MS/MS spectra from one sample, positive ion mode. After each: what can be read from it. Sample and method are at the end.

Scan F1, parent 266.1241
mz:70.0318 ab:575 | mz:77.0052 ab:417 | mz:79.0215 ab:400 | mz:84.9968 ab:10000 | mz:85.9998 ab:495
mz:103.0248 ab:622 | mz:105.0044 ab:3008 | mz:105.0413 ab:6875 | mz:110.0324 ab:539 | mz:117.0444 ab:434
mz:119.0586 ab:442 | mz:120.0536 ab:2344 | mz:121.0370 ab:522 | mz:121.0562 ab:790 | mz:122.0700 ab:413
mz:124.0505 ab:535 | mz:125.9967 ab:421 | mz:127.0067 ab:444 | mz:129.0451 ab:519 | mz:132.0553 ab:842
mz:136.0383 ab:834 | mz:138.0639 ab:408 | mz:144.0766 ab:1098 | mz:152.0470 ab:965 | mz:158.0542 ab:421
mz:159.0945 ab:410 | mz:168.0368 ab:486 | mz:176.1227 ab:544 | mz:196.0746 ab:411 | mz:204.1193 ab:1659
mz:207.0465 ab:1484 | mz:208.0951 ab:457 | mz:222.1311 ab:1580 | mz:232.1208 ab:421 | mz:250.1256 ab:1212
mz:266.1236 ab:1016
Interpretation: Low-mass fragments fit 144.0766 C5H10N3O2+, 132.0553 C7H6N3+, 129.0451 C8H5N2+, 124.0505 C5H6N3O+. Formula: undetermined. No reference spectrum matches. Observed at 2.2 min.

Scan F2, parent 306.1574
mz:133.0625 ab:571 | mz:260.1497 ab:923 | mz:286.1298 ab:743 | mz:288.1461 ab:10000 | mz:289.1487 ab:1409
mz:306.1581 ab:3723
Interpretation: Mass differences fit H2O to 288.1461. Candidate ion formulas, none certain: C12H25N3O4P+ (score 0.10, explains 42%). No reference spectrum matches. Observed at 2.2 min.

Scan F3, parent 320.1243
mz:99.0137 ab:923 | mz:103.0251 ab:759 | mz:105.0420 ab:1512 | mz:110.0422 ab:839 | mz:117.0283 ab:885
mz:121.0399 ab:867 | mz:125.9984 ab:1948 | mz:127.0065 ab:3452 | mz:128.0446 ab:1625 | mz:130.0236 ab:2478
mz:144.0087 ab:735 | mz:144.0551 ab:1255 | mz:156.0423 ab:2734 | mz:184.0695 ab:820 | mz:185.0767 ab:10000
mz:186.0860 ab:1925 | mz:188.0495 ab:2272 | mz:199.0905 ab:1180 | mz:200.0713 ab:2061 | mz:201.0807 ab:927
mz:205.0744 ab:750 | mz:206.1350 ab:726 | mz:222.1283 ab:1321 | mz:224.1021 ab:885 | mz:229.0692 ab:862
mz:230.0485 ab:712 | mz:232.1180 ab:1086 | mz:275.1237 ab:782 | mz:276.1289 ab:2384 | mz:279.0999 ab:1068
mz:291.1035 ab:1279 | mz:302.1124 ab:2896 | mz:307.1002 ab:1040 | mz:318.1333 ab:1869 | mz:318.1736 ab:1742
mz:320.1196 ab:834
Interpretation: Mass differences fit H2O to 302.1124. Low-mass fragments fit 144.0551 C8H6N3+. Formula: undetermined. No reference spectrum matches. Observed at 1.8 min.

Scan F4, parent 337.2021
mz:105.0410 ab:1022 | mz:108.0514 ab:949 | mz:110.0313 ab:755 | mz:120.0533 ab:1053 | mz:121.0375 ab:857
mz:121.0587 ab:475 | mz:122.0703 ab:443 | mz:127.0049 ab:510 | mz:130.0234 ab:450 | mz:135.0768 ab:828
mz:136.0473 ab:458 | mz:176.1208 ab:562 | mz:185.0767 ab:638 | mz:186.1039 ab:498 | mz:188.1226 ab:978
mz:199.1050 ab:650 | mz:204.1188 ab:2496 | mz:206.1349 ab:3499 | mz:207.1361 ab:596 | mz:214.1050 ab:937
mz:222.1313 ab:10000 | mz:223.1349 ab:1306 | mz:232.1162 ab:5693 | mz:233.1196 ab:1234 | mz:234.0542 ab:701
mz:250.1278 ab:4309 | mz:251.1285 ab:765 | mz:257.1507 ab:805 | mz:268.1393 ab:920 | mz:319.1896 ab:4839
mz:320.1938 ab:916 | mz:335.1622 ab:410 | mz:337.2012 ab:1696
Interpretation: Best ion formula, uncertain: C19H29O5+. This spectrum alone may not be enough to confirm it. Some main peaks are unassigned, so the spectrum may be mixed. Observed at 2.1 min.

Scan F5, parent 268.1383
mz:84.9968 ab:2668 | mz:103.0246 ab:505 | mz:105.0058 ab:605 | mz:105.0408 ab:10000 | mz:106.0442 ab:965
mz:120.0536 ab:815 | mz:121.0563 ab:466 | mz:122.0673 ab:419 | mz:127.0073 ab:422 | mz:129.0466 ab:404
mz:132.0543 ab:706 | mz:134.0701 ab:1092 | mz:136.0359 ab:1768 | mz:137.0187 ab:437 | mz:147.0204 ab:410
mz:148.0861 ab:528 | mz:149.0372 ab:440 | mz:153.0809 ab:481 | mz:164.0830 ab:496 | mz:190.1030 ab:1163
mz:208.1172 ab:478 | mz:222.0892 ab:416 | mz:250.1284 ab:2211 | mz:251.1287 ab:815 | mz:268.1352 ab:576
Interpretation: Best ion formula, uncertain: C10H22NO7+. A better scan would help confirm this. Observed at 1.8 min.

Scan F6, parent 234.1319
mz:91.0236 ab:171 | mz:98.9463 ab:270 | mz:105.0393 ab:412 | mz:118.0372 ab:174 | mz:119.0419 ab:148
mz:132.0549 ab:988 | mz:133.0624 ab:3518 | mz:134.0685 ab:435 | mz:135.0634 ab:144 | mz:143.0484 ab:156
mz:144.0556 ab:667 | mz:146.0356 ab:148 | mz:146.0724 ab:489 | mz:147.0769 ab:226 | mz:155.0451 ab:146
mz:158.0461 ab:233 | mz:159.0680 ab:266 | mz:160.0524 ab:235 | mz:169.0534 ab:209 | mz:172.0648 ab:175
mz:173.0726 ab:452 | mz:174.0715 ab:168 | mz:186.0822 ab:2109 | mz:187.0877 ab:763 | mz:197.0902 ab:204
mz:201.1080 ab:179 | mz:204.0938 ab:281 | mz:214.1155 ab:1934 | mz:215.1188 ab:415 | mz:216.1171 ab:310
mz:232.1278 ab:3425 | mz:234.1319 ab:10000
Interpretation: Formula: undetermined. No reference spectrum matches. Observed at 1.8 min.

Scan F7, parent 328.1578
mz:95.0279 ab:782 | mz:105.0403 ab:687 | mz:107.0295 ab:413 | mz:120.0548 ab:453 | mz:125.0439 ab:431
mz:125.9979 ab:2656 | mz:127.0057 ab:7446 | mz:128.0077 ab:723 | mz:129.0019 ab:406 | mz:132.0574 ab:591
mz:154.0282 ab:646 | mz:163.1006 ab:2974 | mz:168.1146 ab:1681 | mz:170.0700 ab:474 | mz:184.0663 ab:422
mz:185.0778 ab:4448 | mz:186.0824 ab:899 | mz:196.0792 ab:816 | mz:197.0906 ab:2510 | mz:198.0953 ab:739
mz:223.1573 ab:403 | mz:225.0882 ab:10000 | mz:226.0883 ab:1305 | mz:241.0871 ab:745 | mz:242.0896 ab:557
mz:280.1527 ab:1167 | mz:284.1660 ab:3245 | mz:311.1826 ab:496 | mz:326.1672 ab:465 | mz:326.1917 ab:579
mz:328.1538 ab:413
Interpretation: Mass differences fit CO2 to 284.1660, CH4S to 280.1527. Formula: undetermined. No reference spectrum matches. Observed at 1.9 min.

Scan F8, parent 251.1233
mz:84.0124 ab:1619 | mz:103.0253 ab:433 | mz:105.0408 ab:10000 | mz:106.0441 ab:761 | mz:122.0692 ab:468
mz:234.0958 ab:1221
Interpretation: Mass differences fit NH3 to 234.0958. Formula: undetermined. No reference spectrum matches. Observed at 2.2 min.

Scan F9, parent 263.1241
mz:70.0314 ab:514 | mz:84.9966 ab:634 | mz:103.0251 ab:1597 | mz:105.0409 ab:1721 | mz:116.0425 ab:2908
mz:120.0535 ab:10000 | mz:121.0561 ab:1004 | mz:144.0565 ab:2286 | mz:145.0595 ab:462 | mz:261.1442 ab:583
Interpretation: Candidate ion formulas, none certain: C10H19N2O6+ (score 0.12, explains 32%). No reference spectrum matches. Observed at 2.3 min.

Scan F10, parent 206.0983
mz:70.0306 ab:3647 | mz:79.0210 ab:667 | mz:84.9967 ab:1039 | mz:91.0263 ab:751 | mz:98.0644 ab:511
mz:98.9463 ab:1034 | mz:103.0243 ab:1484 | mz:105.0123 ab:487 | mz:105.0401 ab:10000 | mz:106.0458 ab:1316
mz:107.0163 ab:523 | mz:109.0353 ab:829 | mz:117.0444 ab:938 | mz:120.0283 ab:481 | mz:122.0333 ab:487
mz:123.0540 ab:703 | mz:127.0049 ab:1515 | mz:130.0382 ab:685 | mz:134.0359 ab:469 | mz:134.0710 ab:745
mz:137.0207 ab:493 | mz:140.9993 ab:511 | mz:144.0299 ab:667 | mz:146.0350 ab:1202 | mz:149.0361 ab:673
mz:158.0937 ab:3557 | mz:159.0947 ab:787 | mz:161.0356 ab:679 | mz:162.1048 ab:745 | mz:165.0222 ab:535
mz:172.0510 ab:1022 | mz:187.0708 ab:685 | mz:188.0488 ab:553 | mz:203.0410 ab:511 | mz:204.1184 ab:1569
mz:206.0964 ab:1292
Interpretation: Mass differences fit CH4S to 158.0937. Formula: undetermined. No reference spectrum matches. Observed at 2.1 min.

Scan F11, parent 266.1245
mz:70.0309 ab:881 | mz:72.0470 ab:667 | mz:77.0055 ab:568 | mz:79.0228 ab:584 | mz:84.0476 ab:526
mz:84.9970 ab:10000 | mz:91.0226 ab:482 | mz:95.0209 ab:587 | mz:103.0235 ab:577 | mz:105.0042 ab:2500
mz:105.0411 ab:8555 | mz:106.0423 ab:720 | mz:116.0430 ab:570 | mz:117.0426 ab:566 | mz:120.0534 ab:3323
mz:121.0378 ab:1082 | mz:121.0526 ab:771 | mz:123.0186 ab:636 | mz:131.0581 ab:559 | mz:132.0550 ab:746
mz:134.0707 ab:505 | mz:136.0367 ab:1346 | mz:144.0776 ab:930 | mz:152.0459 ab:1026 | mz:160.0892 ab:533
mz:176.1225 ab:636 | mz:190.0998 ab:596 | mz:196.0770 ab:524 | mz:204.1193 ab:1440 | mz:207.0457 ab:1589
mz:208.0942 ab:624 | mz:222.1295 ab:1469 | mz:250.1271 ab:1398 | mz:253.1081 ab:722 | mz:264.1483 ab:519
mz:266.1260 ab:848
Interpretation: Low-mass fragments fit 134.0707 C7H8N3+, 132.0550 C7H6N3+, 123.0186 C5H3N2O2+. Formula: undetermined. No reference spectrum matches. Observed at 2.2 min.

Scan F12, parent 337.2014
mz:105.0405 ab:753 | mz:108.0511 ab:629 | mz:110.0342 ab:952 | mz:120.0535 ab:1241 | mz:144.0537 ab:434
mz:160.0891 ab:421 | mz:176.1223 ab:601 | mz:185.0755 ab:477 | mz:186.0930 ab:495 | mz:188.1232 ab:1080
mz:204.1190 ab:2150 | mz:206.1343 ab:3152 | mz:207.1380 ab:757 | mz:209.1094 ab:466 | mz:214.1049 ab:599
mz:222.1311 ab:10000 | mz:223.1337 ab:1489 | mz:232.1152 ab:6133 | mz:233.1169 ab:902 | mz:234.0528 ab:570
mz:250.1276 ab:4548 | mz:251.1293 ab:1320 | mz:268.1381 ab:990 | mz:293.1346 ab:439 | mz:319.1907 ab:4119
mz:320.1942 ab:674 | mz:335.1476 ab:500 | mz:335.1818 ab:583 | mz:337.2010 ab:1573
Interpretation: Mass differences fit H2O to 319.1907. Low-mass fragments fit 110.0342 C4H4N3O+. Formula: undetermined. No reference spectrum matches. Observed at 2.0 min.

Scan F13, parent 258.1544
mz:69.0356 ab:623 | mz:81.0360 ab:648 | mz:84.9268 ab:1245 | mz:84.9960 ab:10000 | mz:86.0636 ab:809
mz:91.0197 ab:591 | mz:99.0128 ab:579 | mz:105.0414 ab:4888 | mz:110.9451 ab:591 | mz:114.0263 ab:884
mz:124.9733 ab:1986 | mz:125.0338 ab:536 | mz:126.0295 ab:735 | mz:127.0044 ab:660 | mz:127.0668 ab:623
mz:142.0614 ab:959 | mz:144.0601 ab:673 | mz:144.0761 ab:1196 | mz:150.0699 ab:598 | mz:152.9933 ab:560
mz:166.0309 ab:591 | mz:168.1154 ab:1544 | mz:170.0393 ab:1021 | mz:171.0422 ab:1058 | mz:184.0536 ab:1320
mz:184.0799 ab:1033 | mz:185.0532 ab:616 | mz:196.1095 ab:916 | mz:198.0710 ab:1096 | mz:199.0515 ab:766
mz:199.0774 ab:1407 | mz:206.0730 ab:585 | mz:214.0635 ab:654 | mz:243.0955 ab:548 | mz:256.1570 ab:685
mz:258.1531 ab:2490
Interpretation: Low-mass fragments fit 144.0761 C5H10N3O2+, 125.0338 C5H5N2O2+. Formula: undetermined. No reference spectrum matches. Observed at 1.9 min.

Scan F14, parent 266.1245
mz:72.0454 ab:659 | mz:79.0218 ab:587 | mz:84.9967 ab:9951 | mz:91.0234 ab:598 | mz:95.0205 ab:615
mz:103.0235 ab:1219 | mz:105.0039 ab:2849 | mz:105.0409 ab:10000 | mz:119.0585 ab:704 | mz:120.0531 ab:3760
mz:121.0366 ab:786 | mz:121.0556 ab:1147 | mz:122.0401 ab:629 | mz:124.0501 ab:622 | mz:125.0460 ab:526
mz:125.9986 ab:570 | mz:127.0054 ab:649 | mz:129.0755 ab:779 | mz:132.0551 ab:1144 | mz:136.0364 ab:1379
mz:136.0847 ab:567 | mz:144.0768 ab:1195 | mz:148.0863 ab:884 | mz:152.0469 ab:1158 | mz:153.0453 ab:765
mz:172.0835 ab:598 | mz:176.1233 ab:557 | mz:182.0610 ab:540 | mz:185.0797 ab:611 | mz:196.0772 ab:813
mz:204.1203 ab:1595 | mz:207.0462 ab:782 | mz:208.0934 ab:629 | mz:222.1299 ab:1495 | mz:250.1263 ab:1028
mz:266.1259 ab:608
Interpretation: Low-mass fragments fit 148.0863 C8H10N3+, 132.0551 C7H6N3+, 124.0501 C5H6N3O+. Formula: undetermined. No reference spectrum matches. Observed at 2.1 min.

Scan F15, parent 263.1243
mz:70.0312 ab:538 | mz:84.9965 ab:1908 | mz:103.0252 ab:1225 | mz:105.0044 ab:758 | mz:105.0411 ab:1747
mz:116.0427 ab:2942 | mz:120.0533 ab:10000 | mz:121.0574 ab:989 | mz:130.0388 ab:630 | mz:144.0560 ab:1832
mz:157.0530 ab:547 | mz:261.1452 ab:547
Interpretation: Candidate ion formulas, none certain: C10H19N2O6+ (score 0.18, explains 19%). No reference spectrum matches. Observed at 2.3 min.

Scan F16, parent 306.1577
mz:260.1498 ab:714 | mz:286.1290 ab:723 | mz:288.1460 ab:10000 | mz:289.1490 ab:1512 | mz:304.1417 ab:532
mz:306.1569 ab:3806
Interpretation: Mass differences fit H2O to 288.1460. Candidate ion formulas, none certain: C12H25N3O4P+ (score 0.20, explains 46%). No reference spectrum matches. Observed at 2.2 min.

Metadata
Organism: Clitocybe nebularis
Acquired on: impact HD
Run details: extract: methanol; setting: wild collected, mushroom festival, rural; material: mushroom fruiting body tissue
Data set: Mount Pisgah Mushrooms 2019 Samples
Repository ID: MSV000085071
